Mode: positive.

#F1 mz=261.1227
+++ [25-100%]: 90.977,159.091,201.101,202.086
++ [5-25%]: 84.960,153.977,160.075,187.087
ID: Neutral losses: C2H4O2 to 201.101. Low-mass fragments fit 159.091 C10H11N2+. Possible markers: 159.091 (tryptophan immonium). Elutes at 155 s.

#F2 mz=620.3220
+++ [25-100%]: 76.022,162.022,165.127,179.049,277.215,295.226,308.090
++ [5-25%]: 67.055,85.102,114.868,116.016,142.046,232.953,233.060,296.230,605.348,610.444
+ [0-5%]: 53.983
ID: Likely formula C28H49N3O10S ([M+H]+, ion C28H50N3O10S+). Likely class: Carboxylic acids and derivatives. Confidence 0.85. Elutes at 178 s.
Peaks:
67.055 = C5H7+
76.022 = C2H6NS+
85.102 = C6H13+
116.016 = C4H6NOS+
162.022 = C5H8NO3S+
165.127 = C11H17O+
295.226 = C18H31O3+
Candidates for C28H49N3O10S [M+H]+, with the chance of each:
CCCCCC(O)C(CC(=O)CCCCCCCCC(=O)O)SCC(NC(=O)CCC(N)C(=O)O)C(=O)NCC(=O)O (in silico), p=15%
CCCCCC(O)C=CC(O)C(CCCCCCCC(=O)O)SCC(NC(=O)CCC(N)C(=O)O)C(=O)NCC(=O)O (in silico), p=3%
CCCCCCC(=O)CC(SCC(NC(=O)CCC(N)C(=O)O)C(=O)NCC(=O)O)C(O)CCCCCCCC(=O)O (in silico), p=3%
other, p=79%

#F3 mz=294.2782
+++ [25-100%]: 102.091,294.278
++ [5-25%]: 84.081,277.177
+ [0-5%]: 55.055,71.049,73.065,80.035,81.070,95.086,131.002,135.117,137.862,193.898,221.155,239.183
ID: Best ion formula, uncertain: C19H36NO+. Confidence 0.80. Elutes at 191 s.
Peaks:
55.055 = C4H7+
71.049 = C4H7O+
73.065 = C4H9O+
84.081 = C5H10N+
102.091 = C5H12NO+
294.278 = C19H36NO+ precursor
Candidates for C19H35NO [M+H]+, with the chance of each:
hydroxy perhexiline, OC1CCC(C(CC2CCCCN2)C2CCCCC2)CC1, p=24%
CC(C)=CCCC(C)=CCN(C(=O)C(C)(C)C)C(C)(C)C, p=7%
other, p=69%

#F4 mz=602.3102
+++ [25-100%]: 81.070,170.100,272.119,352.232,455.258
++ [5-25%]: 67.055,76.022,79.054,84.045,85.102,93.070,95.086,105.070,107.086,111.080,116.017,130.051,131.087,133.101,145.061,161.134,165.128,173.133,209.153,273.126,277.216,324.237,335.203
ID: Low-mass fragments fit 173.133 C13H17+, 165.128 C11H17O+, 133.101 C10H13+, 130.051 C5H8NO3+, 107.086 C8H11+, 105.070 C8H9+, 95.086 C7H11+, 93.070 C7H9+, 85.102 C6H13+, 84.045 C4H6NO+, 81.070 C6H9+, 79.054 C6H7+, 67.055 C5H7+. Elutes at 191 s.

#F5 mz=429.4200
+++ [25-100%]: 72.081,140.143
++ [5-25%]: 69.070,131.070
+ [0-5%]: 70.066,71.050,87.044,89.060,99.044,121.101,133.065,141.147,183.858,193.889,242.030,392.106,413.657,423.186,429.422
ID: [M+H]+ of C29H52N2, probably CC(C)=CCNCCCCN(CC=C(C)C)CC1C(C)=CCC2C(C)(C)CCCC12C. Confidence 0.71. Elutes at 199 s.
Peaks:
69.070 = C5H9+
72.081 = C4H10N+
140.143 = C9H18N+
429.422 = C29H53N2+ precursor
Candidates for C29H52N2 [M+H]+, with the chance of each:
CC(C)=CCNCCCCN(CC=C(C)C)CC1C(C)=CCC2C(C)(C)CCCC12C, p=71%
other, p=29%

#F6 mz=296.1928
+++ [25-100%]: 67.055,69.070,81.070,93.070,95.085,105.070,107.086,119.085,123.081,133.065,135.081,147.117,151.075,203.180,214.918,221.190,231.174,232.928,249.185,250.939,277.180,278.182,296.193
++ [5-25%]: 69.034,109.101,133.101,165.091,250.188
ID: Neutral losses: H2O to 278.182. Low-mass fragments fit 109.101 C8H13+, 95.085 C7H11+, 93.070 C7H9+, 81.070 C6H9+, 69.070 C5H9+, 69.034 C4H5O+, 67.055 C5H7+. Elutes at 217 s.

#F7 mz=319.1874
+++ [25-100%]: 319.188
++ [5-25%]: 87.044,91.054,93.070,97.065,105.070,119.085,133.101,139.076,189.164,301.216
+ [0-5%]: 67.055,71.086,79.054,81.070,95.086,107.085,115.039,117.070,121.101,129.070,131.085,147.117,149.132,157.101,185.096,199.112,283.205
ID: Best ion formula, uncertain: C17H28NaO4+. Another ion of the same compound would help confirm this. Confidence 0.60. Elutes at 223 s.
Peaks:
67.055 = C5H7+
71.086 = C5H11+
79.054 = C6H7+
81.070 = C6H9+
87.044 = C4H7O2+
91.054 = C7H7+
93.070 = C7H9+
95.086 = C7H11+
97.065 = C6H9O+
105.070 = C8H9+
107.085 = C8H11+
115.039 = C5H7O3+
117.070 = C9H9+
119.085 = C9H11+
121.101 = C9H13+
129.070 = C10H9+
131.085 = C10H11+
133.101 = C10H13+
139.076 = C8H11O2+
147.117 = C11H15+
149.132 = C11H17+
157.101 = C12H13+
189.164 = C14H21+
199.112 = C14H15O+
319.188 = C17H28NaO4+ precursor

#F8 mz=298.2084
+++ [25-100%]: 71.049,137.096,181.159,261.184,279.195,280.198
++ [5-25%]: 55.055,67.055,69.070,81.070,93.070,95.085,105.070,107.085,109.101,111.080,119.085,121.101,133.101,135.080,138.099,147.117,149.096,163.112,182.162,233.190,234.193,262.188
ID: Low-mass fragments fit 95.085 C7H11+, 93.070 C7H9+, 81.070 C6H9+, 71.049 C4H7O+, 69.070 C5H9+, 67.055 C5H7+, 55.055 C4H7+. Elutes at 226 s.

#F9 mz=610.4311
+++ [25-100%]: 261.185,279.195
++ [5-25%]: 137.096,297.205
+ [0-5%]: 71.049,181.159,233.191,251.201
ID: Ranked ion formulas (unconfirmed): C34H60NO8+ (88% of fragment height). Top candidate: [M+H]+ of C34H59NO8. Under C34H60NO8+: main product ions: 297.205 C17H29O4+, 279.195 C17H27O3+, 261.185 C17H25O2+, 137.096 C9H13O+. Elutes at 227 s.

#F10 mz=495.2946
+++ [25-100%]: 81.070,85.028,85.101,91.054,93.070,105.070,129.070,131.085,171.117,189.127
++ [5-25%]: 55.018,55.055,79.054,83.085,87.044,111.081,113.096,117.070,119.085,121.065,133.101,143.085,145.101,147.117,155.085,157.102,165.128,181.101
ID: Likely formula C27H42O8 ([M+H]+, ion C27H43O8+). Another ion of the same compound would help confirm this. Confidence 0.81. Elutes at 241 s.
Peaks:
55.018 = C3H3O+
55.055 = C4H7+
79.054 = C6H7+
81.070 = C6H9+
83.085 = C6H11+
85.028 = C4H5O2+
85.101 = C6H13+
87.044 = C4H7O2+
91.054 = C7H7+
93.070 = C7H9+
105.070 = C8H9+
111.081 = C7H11O+
113.096 = C7H13O+
117.070 = C9H9+
119.085 = C9H11+
121.065 = C8H9O+
129.070 = C10H9+
131.085 = C10H11+
133.101 = C10H13+
143.085 = C11H11+
145.101 = C11H13+
147.117 = C11H15+
155.085 = C12H11+
157.102 = C12H13+
165.128 = C11H17O+
171.117 = C13H15+
181.101 = C14H13+
189.127 = C13H17O+

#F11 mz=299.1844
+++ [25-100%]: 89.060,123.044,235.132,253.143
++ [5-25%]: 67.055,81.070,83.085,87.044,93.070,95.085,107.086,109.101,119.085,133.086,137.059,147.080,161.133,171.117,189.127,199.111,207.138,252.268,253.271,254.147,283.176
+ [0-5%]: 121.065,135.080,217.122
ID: Likely formula C16H26O5 ([M+H]+, ion C16H27O5+). Confidence 0.80. Elutes at 242 s.
Peaks:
67.055 = C5H7+
81.070 = C6H9+
83.085 = C6H11+
87.044 = C4H7O2+
89.060 = C4H9O2+
93.070 = C7H9+
95.085 = C7H11+
107.086 = C8H11+
109.101 = C8H13+
119.085 = C9H11+
121.065 = C8H9O+
123.044 = C7H7O2+
133.086 = C6H13O3+
135.080 = C9H11O+
137.059 = C8H9O2+
147.080 = C10H11O+
161.133 = C12H17+
171.117 = C13H15+
189.127 = C13H17O+
199.111 = C14H15O+
207.138 = C13H19O2+ (loss of C3H8O3)
217.122 = C14H17O2+ (loss of C2H10O3)
235.132 = C14H19O3+ (loss of C2H8O2)
253.143 = C14H21O4+ (loss of C2H6O)

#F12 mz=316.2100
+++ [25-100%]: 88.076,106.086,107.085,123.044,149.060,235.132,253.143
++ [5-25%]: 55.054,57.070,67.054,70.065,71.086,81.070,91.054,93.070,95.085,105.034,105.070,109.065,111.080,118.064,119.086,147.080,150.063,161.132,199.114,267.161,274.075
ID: Best ion formula, uncertain: C16H30NO5+. This scan alone may not settle the call. Confidence 0.86. Elutes at 243 s.
Peaks:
55.054 = C4H7+
57.070 = C4H9+
67.054 = C5H7+
71.086 = C5H11+
81.070 = C6H9+
91.054 = C7H7+
93.070 = C7H9+
95.085 = C7H11+
105.034 = C7H5O+
105.070 = C8H9+
107.085 = C8H11+
109.065 = C7H9O+
111.080 = C7H11O+
119.086 = C9H11+
123.044 = C7H7O2+
147.080 = C10H11O+
149.060 = C9H9O2+
161.132 = C12H17+
235.132 = C14H19O3+ (loss of C2H11NO2)
253.143 = C14H21O4+ (loss of C2H9NO)
267.161 = C15H23O4+ (loss of CH7NO)

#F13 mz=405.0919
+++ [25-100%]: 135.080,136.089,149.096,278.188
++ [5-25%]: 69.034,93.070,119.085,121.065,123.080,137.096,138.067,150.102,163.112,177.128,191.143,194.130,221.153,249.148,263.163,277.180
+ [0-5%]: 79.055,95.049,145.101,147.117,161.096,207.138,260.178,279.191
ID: Low-mass fragments fit 137.096 C9H13O+, 119.085 C9H11+, 93.070 C7H9+, 69.034 C4H5O+. Elutes at 246 s.

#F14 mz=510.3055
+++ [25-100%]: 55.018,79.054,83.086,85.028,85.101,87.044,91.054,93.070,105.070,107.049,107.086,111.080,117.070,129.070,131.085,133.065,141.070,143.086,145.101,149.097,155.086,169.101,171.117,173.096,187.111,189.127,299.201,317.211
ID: Best ion formula, uncertain: C27H44NO8+. Confidence 0.76. Elutes at 266 s.
Peaks:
55.018 = C3H3O+
79.054 = C6H7+
83.086 = C6H11+
85.028 = C4H5O2+
85.101 = C6H13+
87.044 = C4H7O2+
91.054 = C7H7+
93.070 = C7H9+
105.070 = C8H9+
107.049 = C7H7O+
107.086 = C8H11+
111.080 = C7H11O+
117.070 = C9H9+
129.070 = C10H9+
131.085 = C10H11+
133.065 = C9H9O+
141.070 = C11H9+
143.086 = C11H11+
145.101 = C11H13+
149.097 = C10H13O+
155.086 = C12H11+
169.101 = C13H13+
171.117 = C13H15+
173.096 = C12H13O+
187.111 = C13H15O+
189.127 = C13H17O+
299.201 = C20H27O2+
317.211 = C20H29O3+

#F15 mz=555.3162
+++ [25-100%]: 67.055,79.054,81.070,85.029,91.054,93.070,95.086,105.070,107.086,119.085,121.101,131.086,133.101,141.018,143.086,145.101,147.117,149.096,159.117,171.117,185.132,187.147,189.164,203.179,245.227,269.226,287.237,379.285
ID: Best ion formula, uncertain: C29H47O10+. Confidence 0.57. Elutes at 268 s.
Peaks:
67.055 = C5H7+
79.054 = C6H7+
81.070 = C6H9+
85.029 = C4H5O2+
91.054 = C7H7+
93.070 = C7H9+
95.086 = C7H11+
105.070 = C8H9+
107.086 = C8H11+
119.085 = C9H11+
121.101 = C9H13+
131.086 = C10H11+
133.101 = C10H13+
141.018 = C6H5O4+
143.086 = C11H11+
145.101 = C11H13+
147.117 = C11H15+
149.096 = C10H13O+
159.117 = C12H15+
171.117 = C13H15+
185.132 = C14H17+
187.147 = C14H19+
189.164 = C14H21+
203.179 = C15H23+
245.227 = C18H29+
269.226 = C20H29+
287.237 = C20H31O+
379.285 = C23H39O4+

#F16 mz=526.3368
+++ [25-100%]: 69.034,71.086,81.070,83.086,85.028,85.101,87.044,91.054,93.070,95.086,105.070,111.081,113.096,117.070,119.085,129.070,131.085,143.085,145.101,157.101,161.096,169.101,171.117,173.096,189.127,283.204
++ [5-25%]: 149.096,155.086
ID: Likely formula C28H44O8 ([M+NH4]+, ion C28H48NO8+). Confidence 0.82. Elutes at 270 s.
Peaks:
69.034 = C4H5O+
71.086 = C5H11+
81.070 = C6H9+
83.086 = C6H11+
85.028 = C4H5O2+
85.101 = C6H13+
87.044 = C4H7O2+
91.054 = C7H7+
93.070 = C7H9+
95.086 = C7H11+
105.070 = C8H9+
111.081 = C7H11O+
113.096 = C7H13O+
117.070 = C9H9+
119.085 = C9H11+
129.070 = C10H9+
131.085 = C10H11+
143.085 = C11H11+
145.101 = C11H13+
149.096 = C10H13O+
155.086 = C12H11+
157.101 = C12H13+
161.096 = C11H13O+
169.101 = C13H13+
171.117 = C13H15+
173.096 = C12H13O+
189.127 = C13H17O+
283.204 = C20H27O+

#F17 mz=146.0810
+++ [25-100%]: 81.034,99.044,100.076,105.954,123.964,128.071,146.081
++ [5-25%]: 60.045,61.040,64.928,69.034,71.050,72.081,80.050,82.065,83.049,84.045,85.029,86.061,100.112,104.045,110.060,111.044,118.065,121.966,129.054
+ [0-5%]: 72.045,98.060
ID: Best ion formula, uncertain: C6H12NO3+. Another ion of the same compound would help confirm this. Confidence 0.90. Elutes at 290 s.
Peaks:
60.045 = C2H6NO+ (loss of C4H6O2)
69.034 = C4H5O+ (loss of C2H7NO2)
71.050 = C4H7O+ (loss of C2H5NO2)
72.045 = C3H6NO+ (loss of C3H6O2)
72.081 = C4H10N+ (loss of C2H2O3)
80.050 = C5H6N+ (loss of CH6O3)
81.034 = C5H5O+ (loss of CH7NO2)
82.065 = C5H8N+ (loss of CH2O2 + H2O)
83.049 = C5H7O+ (loss of CH5NO2)
84.045 = C4H6NO+ (loss of C2H6O2)
85.029 = C4H5O2+ (loss of C2H7NO)
86.061 = C4H8NO+ (loss of C2H4O2)
98.060 = C5H8NO+ (loss of CH4O2)
99.044 = C5H7O2+ (loss of CH5NO)
100.076 = C5H10NO+ (loss of CH2O2)
110.060 = C6H8NO+ (loss of 2 H2O)
111.044 = C6H7O2+ (loss of H2O + NH3)
128.071 = C6H10NO2+ (loss of H2O)
129.054 = C6H9O3+ (loss of NH3)
146.081 = C6H12NO3+ precursor

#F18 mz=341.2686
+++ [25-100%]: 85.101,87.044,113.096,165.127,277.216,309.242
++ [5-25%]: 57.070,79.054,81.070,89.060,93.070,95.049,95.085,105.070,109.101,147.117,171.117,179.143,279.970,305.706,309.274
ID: Likely formula C20H36O4 ([M+H]+, ion C20H37O4+). Confidence 0.75. Elutes at 307 s.
Peaks:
57.070 = C4H9+
79.054 = C6H7+
81.070 = C6H9+
85.101 = C6H13+
87.044 = C4H7O2+
93.070 = C7H9+
95.049 = C6H7O+
95.085 = C7H11+
105.070 = C8H9+
109.101 = C8H13+
113.096 = C7H13O+
147.117 = C11H15+
165.127 = C11H17O+
171.117 = C13H15+
179.143 = C12H19O+
277.216 = C18H29O2+ (loss of C2H8O2)
309.242 = C19H33O3+ (loss of CH4O)
Candidates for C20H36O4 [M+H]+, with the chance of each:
dimethyl (Z)-2-hexyl-3-octylbut-2-enedioate, CCCCCCCCC(C(=O)OC)=C(CCCCCC)C(=O)OC, p=5%
CCCCCCC(=O)C=CC(CCCCCCCC(=O)OC)OC (in silico), p=3%
dimethyl (E)-octadec-9-enedioate, COC(=O)CCCCCCCC=CCCCCCCCC(=O)OC, p=3%
other, p=89%

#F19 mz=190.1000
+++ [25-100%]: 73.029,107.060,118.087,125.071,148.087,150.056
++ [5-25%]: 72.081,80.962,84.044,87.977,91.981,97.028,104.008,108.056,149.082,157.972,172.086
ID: Low-mass fragments fit 84.044 C4H6NO+, 72.081 C4H10N+. Possible markers: 84.044 (glutamate or glutamine fragment). Elutes at 351 s.

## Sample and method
Source given for the study: environmental samples
MS platform: Q Exactive
Preparation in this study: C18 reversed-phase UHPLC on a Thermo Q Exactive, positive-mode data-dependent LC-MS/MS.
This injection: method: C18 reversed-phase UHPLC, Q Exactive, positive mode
Title: EMP 500 Metabolomics
Keywords: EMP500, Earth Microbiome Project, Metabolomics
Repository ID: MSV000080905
